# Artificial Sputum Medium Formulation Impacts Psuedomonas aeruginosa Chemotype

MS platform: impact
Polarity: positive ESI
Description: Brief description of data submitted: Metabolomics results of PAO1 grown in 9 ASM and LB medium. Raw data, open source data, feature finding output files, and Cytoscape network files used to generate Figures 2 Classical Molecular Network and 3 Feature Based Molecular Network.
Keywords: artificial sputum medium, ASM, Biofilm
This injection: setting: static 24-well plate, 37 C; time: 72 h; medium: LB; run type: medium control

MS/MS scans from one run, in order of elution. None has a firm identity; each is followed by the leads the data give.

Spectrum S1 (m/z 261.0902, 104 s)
- SMALL PEAKS (below 5%): 104.051 [C4H10NS+]; 118.921; 119.049; 122.070; 130.066; 144.082; 150.058 [C5H12NO2S+]; 154.074; 161.116; 167.084; 173.128; 209.128; 233.125
- MID-SIZE PEAKS (5-30%): 70.067; 84.045 [C4H6NO+]; 85.035; 99.978; 107.050 [C7H7O+]; 116.986; 130.048 [C5H8NO3+]; 136.075 [C8H10NO+]; 158.997; 177.010; 182.969; 195.075 [C9H11N2O3+ loss of CH6OS]; 227.117
- BIG PEAKS (above 30% of base peak): 98.975 [H3O4S+]; 110.072
ID: Ion formula probably C10H17N2O4S+. This spectrum alone may not be enough to confirm it. Confidence 0.51.

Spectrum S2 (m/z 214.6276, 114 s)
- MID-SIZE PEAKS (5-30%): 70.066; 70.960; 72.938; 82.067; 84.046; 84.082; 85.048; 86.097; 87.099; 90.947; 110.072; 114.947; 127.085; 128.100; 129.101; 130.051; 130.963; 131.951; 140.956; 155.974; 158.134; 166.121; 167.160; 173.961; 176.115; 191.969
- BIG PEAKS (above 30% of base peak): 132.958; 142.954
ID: Unknown.

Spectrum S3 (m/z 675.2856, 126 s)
- MID-SIZE PEAKS (5-30%): 70.066 [C4H8N+]; 110.073; 148.060; 157.098 [C7H13N2O2+]; 186.091 [C12H12NO+]; 217.081; 227.066; 227.103; 235.091 [C8H15N2O6+]; 245.077; 245.132; 266.125; 304.104; 314.136; 333.147; 357.217 [C21H29N2O3+]; 389.196; 407.203; 408.238 [C22H34NO6+]; 417.188; 431.217; 435.201; 436.232; 675.290
- BIG PEAKS (above 30% of base peak): 185.091 [C8H13N2O3+]; 244.130 [C10H18N3O4+]; 322.114; 332.146 [C13H22N3O7+]
ID: C27H43N6O14+; most likely C27H42N6O14 as [M+H]+. No structure assigned. Class: Polypeptides. A better scan would help confirm this. Confidence 0.84.

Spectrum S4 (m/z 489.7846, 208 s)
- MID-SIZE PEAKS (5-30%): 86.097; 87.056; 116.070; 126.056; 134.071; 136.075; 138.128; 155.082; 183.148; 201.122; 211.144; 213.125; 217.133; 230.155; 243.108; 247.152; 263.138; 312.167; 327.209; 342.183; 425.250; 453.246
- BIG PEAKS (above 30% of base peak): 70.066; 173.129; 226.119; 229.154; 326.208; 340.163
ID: Fragments with one fitting formula: 138.128 C9H16N+, 116.070 C5H10NO2+, 87.056 C3H7N2O+, 86.097 C5H12N+.

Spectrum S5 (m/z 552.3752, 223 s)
- SMALL PEAKS (below 5%): 120.081; 184.152; 212.146; 213.084; 215.138 [C10H19N2O3+]; 252.132; 263.137 [C14H19N2O3+]; 308.200; 439.293
- MID-SIZE PEAKS (5-30%): 70.066; 86.097 [C5H12N+]; 116.070 [C5H10NO2+]; 136.076 [C8H10NO+]; 155.080 [C7H11N2O2+]; 217.134 [C13H17N2O+]; 230.112 [C9H16N3O4+]; 230.157; 231.098 [C9H15N2O5+]; 244.130; 245.130 [C19H17+]; 324.230 [C17H30N3O3+]; 337.223 [C17H29N4O3+]; 342.237; 365.220 [C18H29N4O4+]; 552.379 [C28H50N5O6+ (precursor)]
- BIG PEAKS (above 30% of base peak): 183.148 [C10H19N2O+]; 211.143 [C11H19N2O2+]; 229.154 [C11H21N2O3+]
ID: C28H50N5O6+; most likely C28H49N5O6 as [M+H]+. No structure assigned. Confidence 0.89.
Ranked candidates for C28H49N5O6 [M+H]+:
CC(C)CC(N)C(=O)N1CCCC1C(=O)NC(CC(C)C)C(=O)N1CCCC1C(=O)NC(CC(C)C)C(=O)O 0.11
CCC(C)C(N)C(=O)N1CCCC1C(=O)NC(C(=O)N1CCCC1C(=O)NC(C(=O)O)C(C)CC)C(C)CC (in silico) 0.04
something else 0.85
